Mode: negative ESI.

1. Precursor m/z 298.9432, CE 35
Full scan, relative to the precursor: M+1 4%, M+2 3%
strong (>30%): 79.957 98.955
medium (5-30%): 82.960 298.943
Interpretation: Reads as inorganic or metal-containing ion. Retention time: 634 s.

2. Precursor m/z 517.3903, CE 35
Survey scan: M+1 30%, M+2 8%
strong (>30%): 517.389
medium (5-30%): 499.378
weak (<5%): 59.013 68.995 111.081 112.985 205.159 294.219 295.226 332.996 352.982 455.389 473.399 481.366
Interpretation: Ion formula C32H53O5-; adduct and structure open. Retention time: 638 s.

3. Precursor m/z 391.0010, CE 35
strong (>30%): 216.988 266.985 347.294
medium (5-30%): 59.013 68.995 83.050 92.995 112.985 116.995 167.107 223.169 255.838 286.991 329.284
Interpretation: No annotation. The spectrum may be mixed. Retention time: 645 s.

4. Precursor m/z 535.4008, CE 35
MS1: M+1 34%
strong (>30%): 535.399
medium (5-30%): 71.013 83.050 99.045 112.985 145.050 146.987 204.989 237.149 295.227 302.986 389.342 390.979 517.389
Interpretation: C32H55O6-; most likely C32H56O6 as [M-H]-. No structure assigned. Retention time: 648 s.

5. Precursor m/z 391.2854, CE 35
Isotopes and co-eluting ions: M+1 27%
strong (>30%): 59.013 [C2H3O2-] 266.985 347.294 [C23H39O2- (loss of CO2)] 391.284 [C24H39O4- (precursor)]
medium (5-30%): 83.050 [C5H7O-] 116.995 167.107 [C10H15O2-] 216.988 223.169 [C14H23O2-] 255.838 267.989 275.237 [C19H31O-] 286.991 329.284 [C23H37O- (loss of CH2O3)]
Interpretation: Ion formula probably C24H39O4-. Retention time: 649 s.

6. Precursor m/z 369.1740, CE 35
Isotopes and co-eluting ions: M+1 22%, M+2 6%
strong (>30%): 96.960 [HO4S-] 369.173 [C19H29O5S- (precursor)]
weak (<5%): 178.992 216.989 244.984
Interpretation: Tentatively epiandrosterone sulfate, CC12CCC3C(CCC4CC(OS(=O)(=O)O)CCC43C)C1CCC2=O (C19H30O5S, [M-H]-). Likely class: Steroids and steroid derivatives. This scan alone may not settle the call. Retention time: 650 s.
Possible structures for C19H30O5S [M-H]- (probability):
  epiandrosterone sulfate, CC12CCC3C(CCC4CC(OS(=O)(=O)O)CCC43C)C1CCC2=O (60%)
  4-androsten-3beta,17beta-diol 17-sulfate, CC12CCC(O)C=C1CCC1C2CCC2(C)C(OS(=O)(=O)O)CCC12 (6%)
  CC12CCCCC1=CCC1C2CCC2(C(O)OS(=O)(=O)O)CCCC12 (5%)
  something else (29%)

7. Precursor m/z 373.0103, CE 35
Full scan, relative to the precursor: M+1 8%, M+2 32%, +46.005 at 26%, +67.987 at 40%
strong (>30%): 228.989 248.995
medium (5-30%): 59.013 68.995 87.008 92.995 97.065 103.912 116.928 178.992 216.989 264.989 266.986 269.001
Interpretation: No annotation. Retention time: 655 s.

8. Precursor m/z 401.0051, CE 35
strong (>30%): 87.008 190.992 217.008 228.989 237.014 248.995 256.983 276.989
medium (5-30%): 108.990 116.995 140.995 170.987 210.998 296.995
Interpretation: No annotation. The spectrum may be mixed. Retention time: 655 s.

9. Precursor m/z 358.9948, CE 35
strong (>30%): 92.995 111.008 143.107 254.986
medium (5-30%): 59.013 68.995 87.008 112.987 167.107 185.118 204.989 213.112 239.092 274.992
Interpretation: Reads as metal adduct ion. This scan alone may not settle the call. The spectrum may be mixed. Retention time: 658 s.

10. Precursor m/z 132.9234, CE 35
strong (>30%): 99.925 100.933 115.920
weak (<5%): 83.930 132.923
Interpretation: Reads as inorganic or metal-containing ion. Retention time: 661 s.

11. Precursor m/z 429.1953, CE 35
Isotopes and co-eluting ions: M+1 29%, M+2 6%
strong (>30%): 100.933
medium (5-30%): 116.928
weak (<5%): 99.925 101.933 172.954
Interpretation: Ion formula probably C21H33O7S-. Another ion of the same compound would help confirm this. Some main peaks are unassigned, so the spectrum may be mixed. Retention time: 666 s.

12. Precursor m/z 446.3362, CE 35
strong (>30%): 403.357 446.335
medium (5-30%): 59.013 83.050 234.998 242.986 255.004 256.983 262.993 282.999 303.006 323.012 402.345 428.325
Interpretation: Ion formula probably C28H45O4-. The selected precursor is its M+1 isotope peak. The spectrum may be mixed. Retention time: 666 s.

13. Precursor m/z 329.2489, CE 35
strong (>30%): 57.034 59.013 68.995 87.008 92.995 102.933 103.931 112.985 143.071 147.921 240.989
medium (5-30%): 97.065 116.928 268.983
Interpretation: Ion formula probably C22H33O2-. Some main peaks are unassigned, so the spectrum may be mixed. The spectrum may be mixed. Retention time: 667 s.

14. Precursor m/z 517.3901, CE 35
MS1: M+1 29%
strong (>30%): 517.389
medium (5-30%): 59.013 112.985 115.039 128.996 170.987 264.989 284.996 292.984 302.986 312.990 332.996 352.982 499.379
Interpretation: Ion formula probably C32H53O5-. Retention time: 669 s.

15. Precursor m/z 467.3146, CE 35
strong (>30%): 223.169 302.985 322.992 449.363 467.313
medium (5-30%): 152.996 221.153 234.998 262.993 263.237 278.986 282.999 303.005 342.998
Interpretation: Ion formula probably C28H44NaO4-. Another ion of the same compound would help confirm this. The spectrum may be mixed. Retention time: 669 s.

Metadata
Source: Homo sapiens
MS platform: Thermo Orbitrap Fusion Lumos Tribrid
Sample metadata: clinical group: leukemia, short-term responder to CD19 CAR T therapy; method: reversed-phase negative; material: bone marrow serum; time: day 28 after CAR T infusion; treatment: CD19 CAR T cell therapy; sample source: Bone marrow serum
Dataset: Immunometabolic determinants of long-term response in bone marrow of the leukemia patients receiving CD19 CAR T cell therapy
